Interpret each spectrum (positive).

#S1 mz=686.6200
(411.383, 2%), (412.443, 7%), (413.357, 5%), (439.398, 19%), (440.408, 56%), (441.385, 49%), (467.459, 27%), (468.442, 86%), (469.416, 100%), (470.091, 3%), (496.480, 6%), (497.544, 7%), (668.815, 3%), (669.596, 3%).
Best ion formula, uncertain: C41H82NO6+. The selected precursor is its M+2 isotope peak. Retention time: 25.2 min.

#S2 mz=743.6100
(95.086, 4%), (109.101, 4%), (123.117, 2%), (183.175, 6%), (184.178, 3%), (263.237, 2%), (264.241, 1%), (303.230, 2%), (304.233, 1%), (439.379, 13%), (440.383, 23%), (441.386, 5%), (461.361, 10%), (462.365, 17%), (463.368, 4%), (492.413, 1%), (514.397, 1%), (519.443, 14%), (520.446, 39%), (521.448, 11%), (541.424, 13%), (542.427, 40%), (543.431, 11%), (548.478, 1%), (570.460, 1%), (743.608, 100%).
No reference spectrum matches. Formula: undetermined. Low-mass fragments fit 109.101 C8H13+, 95.086 C7H11+. Retention time: 25.4 min.

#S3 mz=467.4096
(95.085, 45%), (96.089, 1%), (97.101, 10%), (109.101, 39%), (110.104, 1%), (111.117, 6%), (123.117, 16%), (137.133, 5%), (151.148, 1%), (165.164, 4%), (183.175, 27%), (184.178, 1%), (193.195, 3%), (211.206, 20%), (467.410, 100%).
Best ion formula, uncertain: C29H55O4+. Retention time: 25.1 min.
Assigned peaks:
  467.410 C29H55O4+ precursor
  211.206 C14H27O+
  193.195 C14H25+
  183.175 C12H23O+
  165.164 C12H21+
  137.133 C10H17+
  123.117 C9H15+
  111.117 C8H15+
  109.101 C8H13+
  97.101 C7H13+
  95.085 C7H11+

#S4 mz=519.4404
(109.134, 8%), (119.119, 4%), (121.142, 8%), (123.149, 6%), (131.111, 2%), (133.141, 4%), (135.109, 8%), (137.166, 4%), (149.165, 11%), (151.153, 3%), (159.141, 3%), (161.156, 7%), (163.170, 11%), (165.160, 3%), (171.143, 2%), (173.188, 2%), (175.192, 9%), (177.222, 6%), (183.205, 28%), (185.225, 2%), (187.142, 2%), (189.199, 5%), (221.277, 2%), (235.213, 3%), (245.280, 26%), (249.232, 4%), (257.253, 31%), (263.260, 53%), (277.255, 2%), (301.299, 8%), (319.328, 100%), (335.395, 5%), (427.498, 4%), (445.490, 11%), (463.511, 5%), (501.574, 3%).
Ion formula C33H59O4+; adduct and structure open. A better scan would help confirm this. Retention time: 25.3 min.

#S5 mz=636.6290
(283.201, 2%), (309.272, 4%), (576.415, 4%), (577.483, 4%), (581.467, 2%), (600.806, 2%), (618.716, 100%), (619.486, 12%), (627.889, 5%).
Ion formula C41H82NO3+; adduct and structure open. A better scan would help confirm this. Much of the strong signal is not assigned to this ion. Retention time: 24.9 min.

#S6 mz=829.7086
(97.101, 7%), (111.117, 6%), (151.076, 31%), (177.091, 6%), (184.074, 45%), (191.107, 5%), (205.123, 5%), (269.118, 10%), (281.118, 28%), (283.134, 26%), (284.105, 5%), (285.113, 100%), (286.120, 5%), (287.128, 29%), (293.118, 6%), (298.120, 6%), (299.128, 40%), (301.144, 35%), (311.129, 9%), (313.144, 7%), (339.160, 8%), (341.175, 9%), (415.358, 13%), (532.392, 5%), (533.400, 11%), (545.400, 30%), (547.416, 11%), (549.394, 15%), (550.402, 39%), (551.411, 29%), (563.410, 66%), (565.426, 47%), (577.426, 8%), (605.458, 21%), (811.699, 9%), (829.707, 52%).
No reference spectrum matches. Formula: undetermined. Low-mass fragments fit 111.117 C8H15+, 97.101 C7H13+. Retention time: 25.1 min.

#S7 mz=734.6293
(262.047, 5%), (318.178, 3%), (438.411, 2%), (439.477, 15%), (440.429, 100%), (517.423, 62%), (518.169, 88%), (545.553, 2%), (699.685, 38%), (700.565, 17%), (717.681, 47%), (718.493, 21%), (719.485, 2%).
Best ion formula, uncertain: C45H84NO6+. Much of the strong signal is not assigned to this ion. Retention time: 24.8 min.

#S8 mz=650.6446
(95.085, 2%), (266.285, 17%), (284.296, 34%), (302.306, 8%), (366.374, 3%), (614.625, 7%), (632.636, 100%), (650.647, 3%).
Tentatively the lipid Cer 42:1;O2 (C42H83NO3, [M+H]+). Retention time: 24.7 min.
Assigned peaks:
  650.647 C42H84NO3+ precursor
  632.636 C42H82NO2+ loss of H2O
  614.625 C42H80NO+ loss of 2 H2O
  302.306 C18H40NO2+
  284.296 C18H38NO+
  266.285 C18H36N+

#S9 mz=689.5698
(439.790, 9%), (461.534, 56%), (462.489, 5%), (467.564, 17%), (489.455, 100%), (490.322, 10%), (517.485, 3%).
Ion formula C41H78NaO6+; adduct and structure open. A better scan would help confirm this. Retention time: 25.2 min.

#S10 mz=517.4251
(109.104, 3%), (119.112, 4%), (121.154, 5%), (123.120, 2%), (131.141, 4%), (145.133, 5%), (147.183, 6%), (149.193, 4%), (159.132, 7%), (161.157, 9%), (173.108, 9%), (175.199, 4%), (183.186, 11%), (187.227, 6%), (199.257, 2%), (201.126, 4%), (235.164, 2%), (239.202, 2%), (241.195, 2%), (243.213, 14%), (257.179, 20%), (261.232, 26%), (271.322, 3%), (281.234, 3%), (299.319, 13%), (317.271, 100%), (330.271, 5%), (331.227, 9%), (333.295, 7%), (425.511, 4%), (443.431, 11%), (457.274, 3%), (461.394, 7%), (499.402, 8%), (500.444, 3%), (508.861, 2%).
C33H57O4+; most likely C33H58O5 as [M+H-H2O]+. No structure assigned. Class: Glycerolipids. A better scan would help confirm this. Retention time: 24.8 min.
Assigned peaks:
  331.227 C21H31O3+
  317.271 C18H37O4+

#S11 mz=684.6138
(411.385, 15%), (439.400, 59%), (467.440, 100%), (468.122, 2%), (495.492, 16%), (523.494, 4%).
Ion formula C41H82NO6+; adduct and structure open. A better scan would help confirm this. Much of the strong signal is not assigned to this ion. Retention time: 25.3 min.

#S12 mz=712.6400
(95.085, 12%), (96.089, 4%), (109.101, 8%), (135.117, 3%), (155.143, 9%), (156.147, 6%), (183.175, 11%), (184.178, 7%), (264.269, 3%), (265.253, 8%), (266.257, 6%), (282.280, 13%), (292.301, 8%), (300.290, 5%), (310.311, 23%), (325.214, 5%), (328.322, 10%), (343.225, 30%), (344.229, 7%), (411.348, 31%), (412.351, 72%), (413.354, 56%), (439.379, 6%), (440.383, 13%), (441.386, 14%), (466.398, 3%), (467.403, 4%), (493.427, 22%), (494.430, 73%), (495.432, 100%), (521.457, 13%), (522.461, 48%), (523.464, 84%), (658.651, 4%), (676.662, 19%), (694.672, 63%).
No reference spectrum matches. Formula: undetermined. Neutral losses: HCl to 676.662. Low-mass fragments fit 155.143 C10H19O+, 109.101 C8H13+, 95.085 C7H11+. Retention time: 25.3 min.

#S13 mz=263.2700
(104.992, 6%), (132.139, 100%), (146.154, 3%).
Best ion formula, uncertain: C14H35N2O2+. Retention time: 25.0 min.
Assigned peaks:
  132.139 C7H18NO+

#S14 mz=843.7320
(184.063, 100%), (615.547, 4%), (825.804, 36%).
Best ion formula, uncertain: C49H100N2O6P+. A better scan would help confirm this. Retention time: 25.1 min.

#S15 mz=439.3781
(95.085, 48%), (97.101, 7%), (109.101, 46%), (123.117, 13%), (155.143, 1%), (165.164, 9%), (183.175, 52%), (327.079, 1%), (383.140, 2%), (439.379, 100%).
Best ion formula, uncertain: C27H51O4+. Class: Glycerolipids. Retention time: 25.2 min.
Assigned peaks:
  439.379 C27H51O4+ precursor
  183.175 C12H23O+
  165.164 C12H21+
  123.117 C9H15+
  109.101 C8H13+
  97.101 C7H13+
  95.085 C7H11+

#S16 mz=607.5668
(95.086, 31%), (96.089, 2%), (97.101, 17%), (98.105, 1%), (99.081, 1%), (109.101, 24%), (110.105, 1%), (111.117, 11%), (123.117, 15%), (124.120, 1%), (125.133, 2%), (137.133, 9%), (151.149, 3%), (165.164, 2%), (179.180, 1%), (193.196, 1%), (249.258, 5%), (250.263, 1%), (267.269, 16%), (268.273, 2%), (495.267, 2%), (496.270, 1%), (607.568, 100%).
Ion formula C39H75O4+; adduct and structure open. Class: Glycerolipids. Retention time: 25.0 min.
Assigned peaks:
  607.568 C39H75O4+ precursor
  267.269 C18H35O+
  249.258 C18H33+
  165.164 C12H21+
  151.149 C11H19+
  137.133 C10H17+
  125.133 C9H17+
  123.117 C9H15+
  111.117 C8H15+
  109.101 C8H13+
  97.101 C7H13+
  95.086 C7H11+

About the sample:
Organism or sample type: Homo sapiens
Mass spectrometer: LTQ Velos ETD
Study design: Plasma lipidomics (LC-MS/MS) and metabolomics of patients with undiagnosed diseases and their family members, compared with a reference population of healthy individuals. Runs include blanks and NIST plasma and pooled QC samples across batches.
Material: blood plasma
Method: LC-MS/MS lipidomics, positive mode
Data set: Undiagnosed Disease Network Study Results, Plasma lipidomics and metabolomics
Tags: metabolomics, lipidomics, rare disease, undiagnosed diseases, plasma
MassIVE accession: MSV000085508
